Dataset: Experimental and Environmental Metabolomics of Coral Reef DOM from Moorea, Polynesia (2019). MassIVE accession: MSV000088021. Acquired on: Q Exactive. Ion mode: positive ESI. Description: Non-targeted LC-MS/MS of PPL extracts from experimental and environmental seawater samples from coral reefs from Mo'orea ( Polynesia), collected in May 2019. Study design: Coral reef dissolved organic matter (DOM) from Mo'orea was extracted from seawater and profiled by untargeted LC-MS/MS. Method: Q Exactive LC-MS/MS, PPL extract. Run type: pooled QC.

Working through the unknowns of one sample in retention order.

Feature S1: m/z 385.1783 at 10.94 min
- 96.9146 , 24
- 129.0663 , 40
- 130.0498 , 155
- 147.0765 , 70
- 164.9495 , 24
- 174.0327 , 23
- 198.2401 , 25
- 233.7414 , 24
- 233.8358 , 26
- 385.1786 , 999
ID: Fragments with one fitting formula: 147.0765 C5H11N2O3+, 130.0498 C5H8NO3+, 129.0663 C5H9N2O2+.

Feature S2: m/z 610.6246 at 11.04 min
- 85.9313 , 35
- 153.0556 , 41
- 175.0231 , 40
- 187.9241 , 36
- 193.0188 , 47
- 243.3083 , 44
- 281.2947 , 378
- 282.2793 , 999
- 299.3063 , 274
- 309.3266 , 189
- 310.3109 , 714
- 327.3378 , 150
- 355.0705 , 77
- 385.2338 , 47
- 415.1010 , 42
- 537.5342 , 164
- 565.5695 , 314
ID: Formula candidates: C38H80N3O2+, score 0.70. The first would be C38H79N3O2 as [M+H]+. Assuming C38H80N3O2+: fragments: 537.5342 C34H69N2O2+, 327.3378 C20H43N2O+, 310.3109 C20H40NO+, 309.3266 C20H41N2+, 299.3063 C18H39N2O+, 282.2793 C18H36NO+, 281.2947 C18H37N2+.

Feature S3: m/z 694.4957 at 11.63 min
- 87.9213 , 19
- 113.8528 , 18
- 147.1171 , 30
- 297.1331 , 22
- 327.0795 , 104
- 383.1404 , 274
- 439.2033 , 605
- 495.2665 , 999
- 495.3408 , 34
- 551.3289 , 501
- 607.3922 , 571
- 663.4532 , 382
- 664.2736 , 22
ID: Mass differences fit CH5N to 663.4532. Formula candidates: C43H69NO4P+, score 0.18.

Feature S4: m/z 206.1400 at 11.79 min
- 83.0608 , 203 "C4H7N2+"
- 95.0605 , 250 "C5H7N2+"
- 97.0762 , 223 "C5H9N2+"
- 109.0762 , 265 "C6H9N2+ loss of C4H7N3"
- 110.0710 , 210 "C5H8N3+ loss of C5H8N2"
- 112.0869 , 475 "C5H10N3+ loss of C5H6N2"
- 122.0712 , 598 "C6H8N3+ loss of C4H8N2"
- 123.0920 , 260 "C7H11N2+ loss of C3H5N3"
- 124.0871 , 424 "C6H10N3+ loss of C4H6N2"
- 133.0636 , 273 "C7H7N3+•"
- 138.1029 , 190 "C7H12N3+ loss of C3H4N2"
- 148.0868 , 426 "C8H10N3+ loss of C2H6N2"
- 163.0977 , 406 "C8H11N4+ loss of C2H5N"
- 164.0933 , 750 "C7H10N5+ loss of C3H6"
- 165.1134 , 554 "C8H13N4+ loss of C2H3N"
- 174.0902 , 306 "C9H10N4+•"
- 189.1138 , 599 "C10H13N4+ loss of NH3"
- 206.1397 , 999 "precursor"
ID: Tentative composition C10H16N5+. This scan alone may not settle the call.

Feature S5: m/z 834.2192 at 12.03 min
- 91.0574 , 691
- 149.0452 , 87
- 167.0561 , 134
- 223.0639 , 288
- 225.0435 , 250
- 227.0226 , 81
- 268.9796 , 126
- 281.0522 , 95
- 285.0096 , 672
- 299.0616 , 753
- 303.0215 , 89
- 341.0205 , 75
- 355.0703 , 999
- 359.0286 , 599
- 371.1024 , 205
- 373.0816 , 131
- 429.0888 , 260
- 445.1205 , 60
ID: Reads as siloxane background ion.

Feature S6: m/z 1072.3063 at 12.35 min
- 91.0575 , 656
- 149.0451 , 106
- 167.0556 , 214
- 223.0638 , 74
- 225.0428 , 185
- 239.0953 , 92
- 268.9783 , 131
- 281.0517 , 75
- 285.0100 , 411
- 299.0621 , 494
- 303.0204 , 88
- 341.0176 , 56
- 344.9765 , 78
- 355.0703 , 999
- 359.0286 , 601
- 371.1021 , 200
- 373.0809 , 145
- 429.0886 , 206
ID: Reads as siloxane background ion.

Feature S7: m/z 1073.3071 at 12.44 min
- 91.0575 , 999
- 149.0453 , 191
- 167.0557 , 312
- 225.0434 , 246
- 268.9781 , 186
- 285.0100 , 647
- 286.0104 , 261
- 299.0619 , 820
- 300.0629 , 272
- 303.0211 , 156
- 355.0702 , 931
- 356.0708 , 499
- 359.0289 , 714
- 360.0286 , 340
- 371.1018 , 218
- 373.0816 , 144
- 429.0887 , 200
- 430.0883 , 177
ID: Reads as siloxane background ion.

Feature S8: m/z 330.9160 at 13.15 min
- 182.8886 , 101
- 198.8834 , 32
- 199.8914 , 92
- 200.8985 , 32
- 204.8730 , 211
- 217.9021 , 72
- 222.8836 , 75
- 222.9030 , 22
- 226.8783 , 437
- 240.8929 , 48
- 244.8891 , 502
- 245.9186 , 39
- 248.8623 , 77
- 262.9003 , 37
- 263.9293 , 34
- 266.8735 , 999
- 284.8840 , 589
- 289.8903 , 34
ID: Reads as inorganic or metal-containing ion.
